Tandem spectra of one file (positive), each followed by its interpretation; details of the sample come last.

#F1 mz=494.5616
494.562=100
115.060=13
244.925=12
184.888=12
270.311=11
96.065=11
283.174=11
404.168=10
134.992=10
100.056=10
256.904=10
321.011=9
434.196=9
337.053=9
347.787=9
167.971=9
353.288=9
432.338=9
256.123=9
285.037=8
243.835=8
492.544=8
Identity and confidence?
Tentative composition C34H72N+. A better scan would help confirm this. Observed at 9.5 min.

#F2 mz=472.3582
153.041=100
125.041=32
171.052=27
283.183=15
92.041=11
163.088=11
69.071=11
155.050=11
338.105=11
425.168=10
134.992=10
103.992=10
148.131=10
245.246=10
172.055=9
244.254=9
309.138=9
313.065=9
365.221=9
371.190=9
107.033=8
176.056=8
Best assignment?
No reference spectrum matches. Formula: undetermined. Observed at 9.6 min.

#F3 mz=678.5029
184.061=100
543.340=10
175.124=9
506.683=9
124.987=9
150.997=8
162.036=8
185.067=8
183.216=8
364.264=8 <C25H34NO+>
311.281=8
134.990=7
184.912=7
346.772=7
549.311=7
183.994=7
241.163=7
266.279=7
246.968=6
94.014=6 <CH4NO4+>
317.176=6 <C19H25O4+>
599.448=6
Which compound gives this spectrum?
A weak lead: PC 28:0, C36H72NO8P, [M+H]+. A better scan would help confirm this. Observed at 9.7 min.

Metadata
Organism: Homo sapiens
Acquired on: maXis
Material: sputum
Method: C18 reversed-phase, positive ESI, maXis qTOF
Dataset: Cross Sectional CF Sputum Samples
Keywords: cystic fibrosis, sputum
